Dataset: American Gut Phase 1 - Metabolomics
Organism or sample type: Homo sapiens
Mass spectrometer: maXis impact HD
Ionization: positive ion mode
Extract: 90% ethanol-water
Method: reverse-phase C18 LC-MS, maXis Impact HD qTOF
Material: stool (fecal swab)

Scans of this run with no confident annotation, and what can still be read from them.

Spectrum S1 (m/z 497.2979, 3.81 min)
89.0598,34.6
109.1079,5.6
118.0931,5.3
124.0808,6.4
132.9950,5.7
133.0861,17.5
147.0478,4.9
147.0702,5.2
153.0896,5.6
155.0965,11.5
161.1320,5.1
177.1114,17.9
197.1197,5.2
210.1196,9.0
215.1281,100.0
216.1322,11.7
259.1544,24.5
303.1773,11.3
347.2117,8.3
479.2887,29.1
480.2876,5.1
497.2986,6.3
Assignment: Likely formula C23H44O11 ([M+H]+, ion C23H45O11+). A better scan would help confirm this. Confidence 0.71.
Ranked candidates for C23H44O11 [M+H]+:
O=C(O)CCCCCCCC(=O)OCCOCCOCCOCCOCCOCCOCCO (in silico), p=0.11
something else, p=0.89

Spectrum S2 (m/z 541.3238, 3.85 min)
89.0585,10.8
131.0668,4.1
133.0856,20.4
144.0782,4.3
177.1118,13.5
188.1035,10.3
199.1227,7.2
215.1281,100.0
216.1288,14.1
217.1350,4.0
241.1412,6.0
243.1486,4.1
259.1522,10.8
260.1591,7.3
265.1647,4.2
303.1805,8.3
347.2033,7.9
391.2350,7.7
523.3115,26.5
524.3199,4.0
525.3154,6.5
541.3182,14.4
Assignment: Tentative composition C25H49O12+. Confidence 0.71.
Ranked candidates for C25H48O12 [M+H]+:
O=C(O)CCCCCCCC(=O)OCCOCCOCCOCCOCCOCCOCCOCCO (in silico), p=0.17
something else, p=0.83

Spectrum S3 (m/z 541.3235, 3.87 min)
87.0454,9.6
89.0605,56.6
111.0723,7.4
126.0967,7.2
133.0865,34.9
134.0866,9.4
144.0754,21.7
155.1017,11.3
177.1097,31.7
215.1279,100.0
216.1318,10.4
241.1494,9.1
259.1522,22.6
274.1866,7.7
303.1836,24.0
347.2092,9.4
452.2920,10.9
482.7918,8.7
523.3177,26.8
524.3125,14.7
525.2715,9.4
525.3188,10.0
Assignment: Ion formula C25H49O12+; adduct and structure open. A better scan would help confirm this.

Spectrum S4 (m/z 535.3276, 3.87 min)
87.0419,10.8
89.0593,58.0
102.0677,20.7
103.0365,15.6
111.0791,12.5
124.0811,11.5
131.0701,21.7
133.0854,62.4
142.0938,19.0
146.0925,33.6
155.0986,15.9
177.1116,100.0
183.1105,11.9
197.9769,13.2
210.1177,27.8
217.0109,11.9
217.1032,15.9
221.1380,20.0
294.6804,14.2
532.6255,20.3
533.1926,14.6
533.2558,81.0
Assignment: Tentative composition C30H47O8+. A better scan would help confirm this.

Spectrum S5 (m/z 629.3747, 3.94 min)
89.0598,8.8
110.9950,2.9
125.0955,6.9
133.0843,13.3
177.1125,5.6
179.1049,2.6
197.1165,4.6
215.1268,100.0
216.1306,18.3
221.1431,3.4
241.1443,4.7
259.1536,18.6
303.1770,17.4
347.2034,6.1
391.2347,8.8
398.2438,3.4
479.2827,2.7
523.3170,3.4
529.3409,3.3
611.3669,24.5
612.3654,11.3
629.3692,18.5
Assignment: Tentative composition C29H57O14+. A better scan would help confirm this. Confidence 0.73.
Ranked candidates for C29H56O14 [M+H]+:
C#CCOCCOCCOCCOCCOCCOCCOCCOCCOCCOCCOCCOCCOCCO, p=0.24
something else, p=0.76

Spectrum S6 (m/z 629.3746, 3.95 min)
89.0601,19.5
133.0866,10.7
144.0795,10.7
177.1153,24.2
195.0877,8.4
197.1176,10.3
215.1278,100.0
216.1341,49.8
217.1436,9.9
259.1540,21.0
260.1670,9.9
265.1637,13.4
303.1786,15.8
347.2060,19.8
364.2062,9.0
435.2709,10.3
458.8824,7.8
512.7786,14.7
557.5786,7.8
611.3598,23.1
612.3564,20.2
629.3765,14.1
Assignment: Tentative composition C29H57O14+. Confidence 0.65.
Ranked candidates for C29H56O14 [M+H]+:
C#CCOCCOCCOCCOCCOCCOCCOCCOCCOCCOCCOCCOCCOCCO, p=0.38
something else, p=0.62

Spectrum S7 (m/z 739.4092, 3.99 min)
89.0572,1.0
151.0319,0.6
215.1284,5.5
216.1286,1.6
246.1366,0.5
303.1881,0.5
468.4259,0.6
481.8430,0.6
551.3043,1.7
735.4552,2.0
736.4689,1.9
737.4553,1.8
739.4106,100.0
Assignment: Ion formula C33H64NaO16+; adduct and structure open. Another ion of the same compound would help confirm this.

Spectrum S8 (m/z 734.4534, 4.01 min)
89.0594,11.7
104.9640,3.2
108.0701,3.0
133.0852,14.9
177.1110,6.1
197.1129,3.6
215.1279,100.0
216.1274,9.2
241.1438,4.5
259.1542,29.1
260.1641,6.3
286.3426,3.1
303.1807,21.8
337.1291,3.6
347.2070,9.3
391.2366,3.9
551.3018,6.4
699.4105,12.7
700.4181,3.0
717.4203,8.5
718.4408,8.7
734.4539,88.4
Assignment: Likely formula C33H64O16 ([M+NH4]+, ion C33H68NO16+). Confidence 0.83.
